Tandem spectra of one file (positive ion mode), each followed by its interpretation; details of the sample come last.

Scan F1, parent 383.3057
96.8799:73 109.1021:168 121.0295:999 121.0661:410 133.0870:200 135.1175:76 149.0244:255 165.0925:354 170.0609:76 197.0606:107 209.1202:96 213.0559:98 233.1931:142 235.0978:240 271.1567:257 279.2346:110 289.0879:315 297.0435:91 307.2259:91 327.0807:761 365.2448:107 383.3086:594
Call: Small ions: 165.0925 C10H13O2+, 149.0244 C8H5O3+, 133.0870 C6H13O3+, 121.0661 C8H9O+, 109.1021 C8H13+. Possible markers: 149.0244 (phthalate), 133.0870 (polyethylene glycol unit). Retention time: 1073 s.

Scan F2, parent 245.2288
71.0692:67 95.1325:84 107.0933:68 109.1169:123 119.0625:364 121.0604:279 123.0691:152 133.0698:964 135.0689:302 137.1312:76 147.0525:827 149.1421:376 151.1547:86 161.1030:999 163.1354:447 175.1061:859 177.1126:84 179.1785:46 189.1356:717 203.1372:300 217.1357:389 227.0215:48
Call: Ion formula C18H29+; adduct and structure open. This scan alone may not settle the call. Much of the strong signal is not assigned to this ion. Retention time: 1087 s.

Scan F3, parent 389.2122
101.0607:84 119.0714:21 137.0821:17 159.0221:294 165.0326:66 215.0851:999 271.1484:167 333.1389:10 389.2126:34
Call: Likely formula C19H33O6P ([M+H]+, ion C19H34O6P+). Class: Benzene and substituted derivatives. Retention time: 1088 s.
Structure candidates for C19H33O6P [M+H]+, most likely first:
  CC(C)(C)c1ccc(OP(O)OCC(CO)(CO)CO)c(C(C)(C)C)c1 0.50
  none of these 0.50
Peak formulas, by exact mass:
  101.0607 C5H9O2+
  159.0221 C6H8O3P+
  165.0326 C5H10O4P+
  215.0851 C10H16O3P+ loss of C9H18O3
  271.1484 C14H24O3P+ loss of C5H10O3
  389.2126 C19H34O6P+ (precursor)

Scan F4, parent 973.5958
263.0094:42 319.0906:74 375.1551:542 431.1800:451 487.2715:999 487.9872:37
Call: Likely formula C29H43O4P ([2M+H]+, ion C58H87O8P2+). This ion alone may not settle the call. Retention time: 1091 s.
Peak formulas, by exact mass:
  431.1800 C27H28O3P+

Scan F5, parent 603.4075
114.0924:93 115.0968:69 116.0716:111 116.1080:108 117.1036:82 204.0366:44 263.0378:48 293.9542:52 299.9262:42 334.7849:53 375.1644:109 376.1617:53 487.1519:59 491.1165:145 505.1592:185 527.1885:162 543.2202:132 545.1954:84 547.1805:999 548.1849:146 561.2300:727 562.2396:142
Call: Small ions: 117.1036 C5H13N2O+, 116.1080 C6H14NO+, 116.0716 C5H10NO2+, 114.0924 C6H12NO+. Retention time: 1134 s.

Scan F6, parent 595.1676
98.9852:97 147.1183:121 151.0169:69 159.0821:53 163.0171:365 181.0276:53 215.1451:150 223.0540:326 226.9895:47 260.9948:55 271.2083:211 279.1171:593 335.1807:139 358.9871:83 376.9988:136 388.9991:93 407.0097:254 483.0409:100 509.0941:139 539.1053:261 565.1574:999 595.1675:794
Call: Neutral losses: CH2O to 565.1574, C4H8 to 539.1053. Small ions: 147.1183 C11H15+. Retention time: 1147 s.

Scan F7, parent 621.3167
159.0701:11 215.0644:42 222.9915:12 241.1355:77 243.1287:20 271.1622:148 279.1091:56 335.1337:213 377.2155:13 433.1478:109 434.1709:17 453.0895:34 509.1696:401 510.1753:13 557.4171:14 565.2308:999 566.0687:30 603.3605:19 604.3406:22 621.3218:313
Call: Ion formula C33H51O7P2+; adduct and structure open. This scan alone may not settle the call. Much of the strong signal is not assigned to this ion. Retention time: 1151 s.

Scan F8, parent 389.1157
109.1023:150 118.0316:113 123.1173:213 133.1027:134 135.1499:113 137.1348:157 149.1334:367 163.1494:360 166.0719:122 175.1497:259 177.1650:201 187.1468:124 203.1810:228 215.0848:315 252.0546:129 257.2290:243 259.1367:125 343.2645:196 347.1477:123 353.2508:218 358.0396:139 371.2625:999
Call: Small ions: 163.1494 C12H19+, 149.1334 C11H17+, 133.1027 C10H13+, 109.1023 C8H13+. Retention time: 1186 s.

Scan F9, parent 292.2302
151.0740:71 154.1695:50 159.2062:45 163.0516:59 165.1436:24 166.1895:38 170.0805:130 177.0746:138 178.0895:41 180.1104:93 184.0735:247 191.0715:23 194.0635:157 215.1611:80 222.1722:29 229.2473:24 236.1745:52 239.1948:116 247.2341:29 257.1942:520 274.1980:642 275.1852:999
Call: Ion formula C18H30NO2+; adduct and structure open. This scan alone may not settle the call. Much of the strong signal is not assigned to this ion. Retention time: 1188 s.

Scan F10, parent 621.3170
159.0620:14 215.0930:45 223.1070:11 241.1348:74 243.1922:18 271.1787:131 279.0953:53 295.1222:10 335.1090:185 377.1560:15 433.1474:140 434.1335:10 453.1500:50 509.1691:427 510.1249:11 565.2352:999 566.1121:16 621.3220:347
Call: Ion formula C33H51O7P2+; adduct and structure open. This scan alone may not settle the call. Much of the strong signal is not assigned to this ion. Retention time: 1209 s.

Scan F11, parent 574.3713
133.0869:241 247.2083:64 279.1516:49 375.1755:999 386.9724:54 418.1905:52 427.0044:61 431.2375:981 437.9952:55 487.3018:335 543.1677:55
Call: Small ions: 133.0869 C6H13O3+. Possible markers: 133.0869 (polyethylene glycol unit). Formula candidates: C33H53NO5P+, score 0.27. Retention time: 1229 s.

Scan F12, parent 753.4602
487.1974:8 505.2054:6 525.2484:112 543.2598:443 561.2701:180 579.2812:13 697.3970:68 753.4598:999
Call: Neutral losses: C4H8 to 697.3970. Formula candidates: C39H65N2O12+, score 0.38. Retention time: 1275 s.

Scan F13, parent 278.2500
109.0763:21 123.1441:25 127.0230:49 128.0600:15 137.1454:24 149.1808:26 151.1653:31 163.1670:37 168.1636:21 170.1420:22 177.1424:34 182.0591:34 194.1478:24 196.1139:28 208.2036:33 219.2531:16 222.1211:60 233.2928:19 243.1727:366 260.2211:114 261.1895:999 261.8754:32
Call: Ion formula C18H32NO+; adduct and structure open. This scan alone may not settle the call. Much of the strong signal is not assigned to this ion. Retention time: 1284 s.

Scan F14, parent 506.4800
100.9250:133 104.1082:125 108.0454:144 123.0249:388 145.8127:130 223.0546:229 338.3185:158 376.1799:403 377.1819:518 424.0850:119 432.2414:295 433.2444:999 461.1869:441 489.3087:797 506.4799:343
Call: Small ions: 108.0454 C6H6NO+, 104.1082 C5H14NO+. Retention time: 1315 s.

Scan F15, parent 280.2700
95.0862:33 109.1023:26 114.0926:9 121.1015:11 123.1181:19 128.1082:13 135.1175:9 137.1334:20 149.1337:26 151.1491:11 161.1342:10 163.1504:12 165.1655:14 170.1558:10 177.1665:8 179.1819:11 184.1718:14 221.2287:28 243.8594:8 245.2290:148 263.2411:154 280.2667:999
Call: Unassigned. Retention time: 1330 s.

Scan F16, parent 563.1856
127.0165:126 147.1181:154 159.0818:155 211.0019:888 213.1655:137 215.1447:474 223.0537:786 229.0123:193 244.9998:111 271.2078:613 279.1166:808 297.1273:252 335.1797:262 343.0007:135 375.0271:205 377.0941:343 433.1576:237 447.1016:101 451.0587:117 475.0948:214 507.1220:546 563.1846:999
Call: Neutral losses: C4H8 to 507.1220. Formula candidates: C24H37O11P2+, score 0.84. If right, neutral C24H36O11P2, [M+H]+. Under C24H37O11P2+: main product ions: 507.1220 C20H29O11P2+, 475.0948 C19H25O10P2+, 451.0587 C16H21O11P2+, 447.1016 C18H25O9P2+, 433.1576 C19H31O7P2+, 377.0941 C15H23O7P2+, 375.0271 C10H17O11P2+, 343.0007 C9H13O10P2+, 335.1797 C19H28O3P+, 297.1273 C15H22O4P+, 279.1166 C15H20O3P+, 271.2078 C19H27O+, 244.9998 C5H11O7P2+, 229.0123 C5H10O8P+, 223.0537 C11H12O3P+, 215.1447 C15H19O+, 213.1655 C16H21+, 211.0019 C5H8O7P+, 159.0818 C11H11O+, 147.1181 C11H15+, 127.0165 C2H8O4P+. Retention time: 1333 s.

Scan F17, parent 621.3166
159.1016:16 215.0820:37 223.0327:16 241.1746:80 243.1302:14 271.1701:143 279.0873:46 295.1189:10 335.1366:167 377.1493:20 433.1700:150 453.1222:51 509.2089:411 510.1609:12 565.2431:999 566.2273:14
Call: Ion formula C33H51O7P2+; adduct and structure open. This scan alone may not settle the call. Retention time: 1337 s.

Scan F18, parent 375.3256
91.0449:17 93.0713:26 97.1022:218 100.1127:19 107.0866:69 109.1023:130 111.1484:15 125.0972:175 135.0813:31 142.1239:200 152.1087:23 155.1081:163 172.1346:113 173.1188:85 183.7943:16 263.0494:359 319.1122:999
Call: Small ions: 173.1188 C9H17O3+, 172.1346 C9H18NO2+, 155.1081 C9H15O2+, 142.1239 C8H16NO+, 125.0972 C8H13O+, 109.1023 C8H13+, 107.0866 C8H11+, 97.1022 C7H13+. Retention time: 1341 s.

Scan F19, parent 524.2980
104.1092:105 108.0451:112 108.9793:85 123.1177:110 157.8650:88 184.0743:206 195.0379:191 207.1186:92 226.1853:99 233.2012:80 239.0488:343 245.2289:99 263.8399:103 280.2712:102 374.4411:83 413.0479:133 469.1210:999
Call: Small ions: 123.1177 C9H15+, 108.0451 C6H6NO+. Retention time: 1344 s.

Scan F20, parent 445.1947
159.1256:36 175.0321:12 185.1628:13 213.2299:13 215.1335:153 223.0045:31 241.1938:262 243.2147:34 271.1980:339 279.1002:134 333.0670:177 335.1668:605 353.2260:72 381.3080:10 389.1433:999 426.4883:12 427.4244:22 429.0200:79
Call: Formula candidates: C22H29N4O4S+, score 0.43. Retention time: 1350 s.

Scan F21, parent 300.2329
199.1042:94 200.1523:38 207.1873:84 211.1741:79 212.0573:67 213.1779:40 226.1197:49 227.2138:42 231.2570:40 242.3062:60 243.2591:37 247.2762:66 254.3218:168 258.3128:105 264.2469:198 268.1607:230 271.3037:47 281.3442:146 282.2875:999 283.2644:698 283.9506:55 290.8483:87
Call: Ion formula C18H31NNaO+; adduct and structure open. This ion alone may not settle the call. Much of the strong signal is not assigned to this ion. Retention time: 1357 s.

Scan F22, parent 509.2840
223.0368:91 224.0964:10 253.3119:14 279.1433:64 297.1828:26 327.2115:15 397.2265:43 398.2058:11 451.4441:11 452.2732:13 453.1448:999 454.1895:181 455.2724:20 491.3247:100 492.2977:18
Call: Ion formula C29H43NaO4P+; adduct and structure open. This ion alone may not settle the call. Much of the strong signal is not assigned to this ion. Retention time: 1363 s.

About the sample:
Source: Mus musculus
Mass spectrometer: LTQ Orbitrap Velos
Preparation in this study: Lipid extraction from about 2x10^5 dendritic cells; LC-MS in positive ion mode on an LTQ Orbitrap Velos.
Sample metadata: treatment: mock inoculum; material: dendritic cells; time: 24 h; method: lipidomics, positive mode, LTQ Orbitrap Velos
Project: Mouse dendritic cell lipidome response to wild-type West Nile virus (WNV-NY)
